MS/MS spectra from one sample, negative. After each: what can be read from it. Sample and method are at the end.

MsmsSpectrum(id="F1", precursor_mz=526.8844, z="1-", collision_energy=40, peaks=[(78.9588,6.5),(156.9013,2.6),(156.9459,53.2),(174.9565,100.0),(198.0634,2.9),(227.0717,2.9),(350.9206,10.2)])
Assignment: Reads as inorganic or metal-containing ion. Estimated probability 0.80. It comes off at 18.8 min.

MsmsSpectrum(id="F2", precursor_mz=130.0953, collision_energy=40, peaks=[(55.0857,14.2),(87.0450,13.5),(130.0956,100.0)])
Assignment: The ion is C7H13O2-. The selected precursor is its M+1 isotope peak. It comes off at 18.8 min.

MsmsSpectrum(id="F3", precursor_mz=155.1077, collision_energy=40, peaks=[(50.0299,7.9),(78.9588,8.2),(84.0216,13.1),(85.0290,8.2,"C4H5O2- loss of C5H10"),(95.0506,7.9,"C6H7O- loss of C3H8O"),(111.0563,11.0),(111.0813,8.5,"C7H11O- loss of C2H4O"),(127.0762,8.0,"C7H11O2- loss of C2H4"),(136.8434,8.3),(137.0611,11.8),(137.0971,21.1,"C9H13O- loss of H2O"),(155.1076,100.0,"precursor")])
Assignment: [M-H]- of C9H16O2; best candidate, uncertain: 4-Hydroxynonenal, CCCCCC(O)C=CC=O. Estimated probability 0.52. It comes off at 18.8 min.
Candidates for C9H16O2 [M-H]-, with the chance of each: 4-Hydroxynonenal, CCCCCC(O)C=CC=O 52%; none of these 48%

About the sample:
Acquired on: Thermo Q Exactive HF-X Orbitrap
Sample: method: data-dependent MS/MS, negative mode; run type: pooled QC; chromatography: HILIC; SeQuant ZIC- pHILIC (150 x 2.1mm,5um); material: Brain
Study: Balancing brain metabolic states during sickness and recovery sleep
